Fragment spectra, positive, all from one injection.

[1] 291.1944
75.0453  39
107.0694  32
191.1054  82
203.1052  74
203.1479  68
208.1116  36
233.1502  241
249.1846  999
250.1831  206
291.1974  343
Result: Ion formula C18H27O3+; adduct and structure open. A better scan would help confirm this. Elutes at 337 s.
Peak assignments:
- 191.1054 = C12H15O2+
- 203.1052 = C13H15O2+ (loss of C5H12O)
- 249.1846 = C16H25O2+ (loss of C2H2O)
- 291.1974 = precursor
Ranked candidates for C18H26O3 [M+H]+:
- Octinoxate, CCCCC(CC)COC(=O)C=Cc1ccc(OC)cc1: 0.23
- COc1cc(C)c(OC(C)=O)c2c1C(C)CCC2C(C)C: 0.03
- other: 0.74

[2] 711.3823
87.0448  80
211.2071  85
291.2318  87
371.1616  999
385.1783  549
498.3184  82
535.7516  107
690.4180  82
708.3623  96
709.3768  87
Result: By mass alone: 87.0448 C4H7O2+. Elutes at 338 s.

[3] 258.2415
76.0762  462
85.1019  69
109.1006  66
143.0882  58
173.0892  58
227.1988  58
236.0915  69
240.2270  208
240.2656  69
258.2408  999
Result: Likely formula C15H31NO2 ([M+H]+, ion C15H32NO2+). A better scan would help confirm this. Elutes at 339 s.
Peak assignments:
- 76.0762 = C3H10NO+
- 85.1019 = C6H13+
- 109.1006 = C8H13+
- 227.1988 = C14H27O2+ (loss of CH5N)
- 258.2408 = precursor
Ranked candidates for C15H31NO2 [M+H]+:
- Lauric isopropanolamide, CCCCCCCCCCCC(=O)NCC(C)O: 0.36
- other: 0.64

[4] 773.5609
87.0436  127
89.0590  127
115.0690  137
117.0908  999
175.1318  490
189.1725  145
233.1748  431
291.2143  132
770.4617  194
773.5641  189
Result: Tentatively CC(O)COC(C)COC(C)COC(C)COC(C)COC(C)COC(C)COC(C)COC(C)COC(C)COC(C)COC(C)COC(C)CO (C39H80O14, [M+H]+). A better scan would help confirm this. Elutes at 346 s.
Peak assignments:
- 87.0436 = C4H7O2+
- 89.0590 = C4H9O2+
- 117.0908 = C6H13O2+
- 175.1318 = C9H19O3+
- 233.1748 = C12H25O4+
- 291.2143 = C15H31O5+
- 773.5641 = precursor
Ranked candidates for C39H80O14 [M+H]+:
- CC(O)COC(C)COC(C)COC(C)COC(C)COC(C)COC(C)COC(C)COC(C)COC(C)COC(C)COC(C)COC(C)CO: 0.66
- other: 0.34

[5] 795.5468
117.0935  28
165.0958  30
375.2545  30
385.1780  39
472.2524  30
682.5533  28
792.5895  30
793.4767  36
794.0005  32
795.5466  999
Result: Tentative composition C39H80NaO14+. This ion alone may not settle the call. Elutes at 346 s.

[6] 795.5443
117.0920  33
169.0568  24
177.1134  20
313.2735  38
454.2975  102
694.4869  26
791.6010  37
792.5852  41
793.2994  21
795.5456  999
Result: Tentative composition C39H80NaO14+. This ion alone may not settle the call. Elutes at 347 s.

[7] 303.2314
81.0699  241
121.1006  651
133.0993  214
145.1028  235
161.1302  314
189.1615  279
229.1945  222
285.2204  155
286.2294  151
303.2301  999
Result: Ion formula C20H31O2+; adduct and structure open. Elutes at 348 s.

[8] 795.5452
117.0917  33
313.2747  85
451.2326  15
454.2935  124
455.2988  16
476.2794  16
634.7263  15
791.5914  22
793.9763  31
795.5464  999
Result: Tentative composition C39H80NaO14+. This ion alone may not settle the call. Elutes at 348 s.

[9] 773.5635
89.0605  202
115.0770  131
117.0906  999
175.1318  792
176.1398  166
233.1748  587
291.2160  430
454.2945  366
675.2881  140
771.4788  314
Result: Tentative composition C39H81O14+. Elutes at 348 s.
Peak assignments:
- 89.0605 = C4H9O2+
- 117.0906 = C6H13O2+
- 175.1318 = C9H19O3+
- 233.1748 = C12H25O4+
- 291.2160 = C15H31O5+
Ranked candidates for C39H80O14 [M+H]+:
- CC(O)COC(C)COC(C)COC(C)COC(C)COC(C)COC(C)COC(C)COC(C)COC(C)COC(C)COC(C)COC(C)CO: 0.38
- other: 0.62

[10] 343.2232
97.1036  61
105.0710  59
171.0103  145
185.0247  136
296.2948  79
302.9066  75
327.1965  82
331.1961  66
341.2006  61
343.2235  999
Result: Tentative composition C20H32NaO3+. A better scan would help confirm this. Elutes at 349 s.

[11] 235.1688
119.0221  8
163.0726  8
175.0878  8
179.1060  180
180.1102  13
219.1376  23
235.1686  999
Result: [M+H]+ of C15H22O2, probably 3,5-Ditert-butyl-4-hydroxybenzaldehyde, CC(C)(C)c1cc(C=O)cc(C(C)(C)C)c1O. Elutes at 352 s.
Peak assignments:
- 179.1060 = C11H15O2+ (*c1cc(C=O)cc(C(C)(C)C)c1O)
- 219.1376 = C14H19O2+ (loss of CH4)
- 235.1686 = precursor
Ranked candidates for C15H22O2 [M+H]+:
- 3,5-Ditert-butyl-4-hydroxybenzaldehyde, CC(C)(C)c1cc(C=O)cc(C(C)(C)C)c1O: 0.90
- 3,5-Di-tert-butylsalicylaldehyde, CC(C)(C)c1cc(C=O)c(O)c(C(C)(C)C)c1: 0.05
- other: 0.05

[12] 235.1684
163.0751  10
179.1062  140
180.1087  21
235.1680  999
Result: [M+H]+ of C15H22O2, probably 3,5-Ditert-butyl-4-hydroxybenzaldehyde, CC(C)(C)c1cc(C=O)cc(C(C)(C)C)c1O. Elutes at 353 s.
Peak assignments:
- 163.0751 = C10H11O2+ (loss of C5H12)
- 179.1062 = C11H15O2+ (*c1cc(C=O)cc(C(C)(C)C)c1O)
- 235.1680 = precursor
Ranked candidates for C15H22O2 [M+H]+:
- 3,5-Ditert-butyl-4-hydroxybenzaldehyde, CC(C)(C)c1cc(C=O)cc(C(C)(C)C)c1O: 0.73
- 3,5-Di-tert-butylsalicylaldehyde, CC(C)(C)c1cc(C=O)c(O)c(C(C)(C)C)c1: 0.19
- other: 0.08

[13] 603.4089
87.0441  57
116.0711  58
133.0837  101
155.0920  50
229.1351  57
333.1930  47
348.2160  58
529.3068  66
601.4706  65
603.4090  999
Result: Tentative composition C30H60NaO10+. This ion alone may not settle the call. Elutes at 355 s.

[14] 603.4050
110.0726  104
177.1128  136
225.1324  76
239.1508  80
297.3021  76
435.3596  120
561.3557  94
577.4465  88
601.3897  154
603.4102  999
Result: Tentative composition C30H60NaO10+. This ion alone may not settle the call. Elutes at 356 s.

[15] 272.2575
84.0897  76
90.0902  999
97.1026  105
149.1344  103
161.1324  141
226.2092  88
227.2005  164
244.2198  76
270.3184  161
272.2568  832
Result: Tentative composition C16H34NO2+. Elutes at 357 s.
Peak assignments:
- 90.0902 = C4H12NO+
- 227.2005 = C14H27O2+ (loss of C2H7N)
- 272.2568 = precursor

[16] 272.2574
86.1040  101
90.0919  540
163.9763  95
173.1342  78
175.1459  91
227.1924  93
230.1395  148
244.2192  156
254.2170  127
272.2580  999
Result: Tentative composition C16H34NO2+. Elutes at 358 s.

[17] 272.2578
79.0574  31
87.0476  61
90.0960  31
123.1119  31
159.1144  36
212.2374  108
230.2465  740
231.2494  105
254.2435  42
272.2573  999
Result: Ion formula C16H34NO2+; adduct and structure open. A better scan would help confirm this. Elutes at 360 s.
Peak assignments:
- 212.2374 = C14H30N+ (loss of C2H4O2)
- 230.2465 = C14H32NO+ (loss of C2H2O)
- 272.2573 = precursor

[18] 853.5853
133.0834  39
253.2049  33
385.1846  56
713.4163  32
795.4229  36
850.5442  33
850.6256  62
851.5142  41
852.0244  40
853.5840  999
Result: Tentative composition C42H86NaO15+. This ion alone may not settle the call. Elutes at 361 s.

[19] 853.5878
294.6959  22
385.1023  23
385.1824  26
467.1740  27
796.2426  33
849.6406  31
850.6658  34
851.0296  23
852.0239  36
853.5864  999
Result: Tentative composition C42H86NaO15+. This ion alone may not settle the call. Elutes at 361 s.

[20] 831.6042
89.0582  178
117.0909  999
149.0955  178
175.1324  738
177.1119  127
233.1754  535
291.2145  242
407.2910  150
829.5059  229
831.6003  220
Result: [M+H]+ of C42H86O15, probably CC(O)COC(C)COC(C)COC(C)COC(C)COC(C)COC(C)COC(C)COC(C)COC(C)COC(C)COC(C)COC(C)COC(C)CO. A better scan would help confirm this. Elutes at 362 s.
Peak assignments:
- 117.0909 = C6H13O2+
- 149.0955 = C10H13O+
- 175.1324 = C9H19O3+
- 177.1119 = C8H17O4+
- 233.1754 = C12H25O4+
- 291.2145 = C15H31O5+
- 407.2910 = C28H39O2+
- 831.6003 = precursor
Ranked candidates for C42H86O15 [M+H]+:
- CC(O)COC(C)COC(C)COC(C)COC(C)COC(C)COC(C)COC(C)COC(C)COC(C)COC(C)COC(C)COC(C)COC(C)CO: 0.71
- other: 0.29

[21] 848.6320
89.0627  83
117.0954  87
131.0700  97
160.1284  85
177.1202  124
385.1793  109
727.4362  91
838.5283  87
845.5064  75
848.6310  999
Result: Tentative composition C42H90NO15+. A better scan would help confirm this. Elutes at 362 s.

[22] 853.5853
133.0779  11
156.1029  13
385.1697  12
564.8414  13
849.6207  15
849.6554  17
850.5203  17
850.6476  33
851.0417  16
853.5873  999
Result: Tentative composition C42H86NaO15+. This ion alone may not settle the call. Elutes at 363 s.

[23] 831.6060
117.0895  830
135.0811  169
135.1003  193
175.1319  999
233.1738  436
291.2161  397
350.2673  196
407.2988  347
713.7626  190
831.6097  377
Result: [M+H]+ of C42H86O15, probably CC(O)COC(C)COC(C)COC(C)COC(C)COC(C)COC(C)COC(C)COC(C)COC(C)COC(C)COC(C)COC(C)COC(C)CO. Class: Organooxygen compounds. Elutes at 363 s.
Peak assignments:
- 135.0811 = C9H11O+
- 135.1003 = C6H15O3+
- 175.1319 = C9H19O3+
- 233.1738 = C12H25O4+
- 291.2161 = C15H31O5+
- 407.2988 = C21H43O7+
- 831.6097 = precursor
Ranked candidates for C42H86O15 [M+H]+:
- CC(O)COC(C)COC(C)COC(C)COC(C)COC(C)COC(C)COC(C)COC(C)COC(C)COC(C)COC(C)COC(C)COC(C)CO: 0.72
- other: 0.28

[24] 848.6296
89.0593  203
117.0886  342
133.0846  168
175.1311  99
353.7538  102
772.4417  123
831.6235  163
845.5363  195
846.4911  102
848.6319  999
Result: Tentative composition C42H90NO15+. A better scan would help confirm this. Elutes at 363 s.

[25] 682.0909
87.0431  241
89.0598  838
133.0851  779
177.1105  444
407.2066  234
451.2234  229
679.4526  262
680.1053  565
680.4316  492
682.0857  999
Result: By mass alone: 89.0598 C4H9O2+, 87.0431 C4H7O2+. Often a marker: 89.0598 (polyethylene glycol unit); isomers are possible. Elutes at 366 s.

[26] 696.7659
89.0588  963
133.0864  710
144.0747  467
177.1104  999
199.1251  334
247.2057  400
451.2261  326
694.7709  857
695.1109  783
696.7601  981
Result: By mass alone: 133.0864 C6H13O3+, 89.0588 C4H9O2+. Often a marker: 133.0864 (polyethylene glycol unit), 89.0588 (polyethylene glycol unit); isomers are possible. Elutes at 366 s.

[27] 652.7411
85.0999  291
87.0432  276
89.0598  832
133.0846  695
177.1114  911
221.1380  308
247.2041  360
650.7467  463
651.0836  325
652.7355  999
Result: By mass alone: 89.0598 C4H9O2+, 87.0432 C4H7O2+. Often a marker: 89.0598 (polyethylene glycol unit); isomers are possible. Elutes at 366 s.

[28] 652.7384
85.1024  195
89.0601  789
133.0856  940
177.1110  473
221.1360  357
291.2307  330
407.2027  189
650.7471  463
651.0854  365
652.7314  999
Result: By mass alone: 89.0601 C4H9O2+. Often a marker: 89.0601 (polyethylene glycol unit); isomers are possible. Elutes at 366 s.

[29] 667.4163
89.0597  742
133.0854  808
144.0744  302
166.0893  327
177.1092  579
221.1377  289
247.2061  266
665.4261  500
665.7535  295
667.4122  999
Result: By mass alone: 89.0597 C4H9O2+. Often a marker: 89.0597 (polyethylene glycol unit); isomers are possible. Elutes at 367 s.

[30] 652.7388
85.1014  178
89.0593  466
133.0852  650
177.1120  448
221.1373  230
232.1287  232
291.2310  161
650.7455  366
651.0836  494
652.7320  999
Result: By mass alone: 89.0593 C4H9O2+, 85.1014 C6H13+. Often a marker: 89.0593 (polyethylene glycol unit); isomers are possible. Elutes at 367 s.

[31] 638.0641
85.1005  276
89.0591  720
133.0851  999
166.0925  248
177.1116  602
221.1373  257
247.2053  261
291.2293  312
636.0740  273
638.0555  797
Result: By mass alone: 89.0591 C4H9O2+, 85.1005 C6H13+. Often a marker: 89.0591 (polyethylene glycol unit); isomers are possible. Elutes at 367 s.

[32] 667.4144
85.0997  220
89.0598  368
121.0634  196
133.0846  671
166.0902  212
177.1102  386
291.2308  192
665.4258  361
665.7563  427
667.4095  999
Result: By mass alone: 89.0598 C4H9O2+. Often a marker: 89.0598 (polyethylene glycol unit); isomers are possible. Elutes at 367 s.

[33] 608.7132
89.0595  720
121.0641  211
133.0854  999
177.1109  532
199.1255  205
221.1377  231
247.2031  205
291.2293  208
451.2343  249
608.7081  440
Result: By mass alone: 89.0595 C4H9O2+. Often a marker: 89.0595 (polyethylene glycol unit); isomers are possible. Elutes at 368 s.

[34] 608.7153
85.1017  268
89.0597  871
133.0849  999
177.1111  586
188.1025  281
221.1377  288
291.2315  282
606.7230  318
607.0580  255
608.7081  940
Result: By mass alone: 89.0597 C4H9O2+, 85.1017 C6H13+. Often a marker: 89.0597 (polyethylene glycol unit); isomers are possible. Elutes at 368 s.

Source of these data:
Species: Homo sapiens
Instrument: maXis
Preparation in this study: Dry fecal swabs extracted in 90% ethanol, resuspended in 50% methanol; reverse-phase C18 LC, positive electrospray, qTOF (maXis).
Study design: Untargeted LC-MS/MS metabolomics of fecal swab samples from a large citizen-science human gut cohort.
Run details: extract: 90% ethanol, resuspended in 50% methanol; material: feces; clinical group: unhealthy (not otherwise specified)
Data set: AmericanGut3K dataset
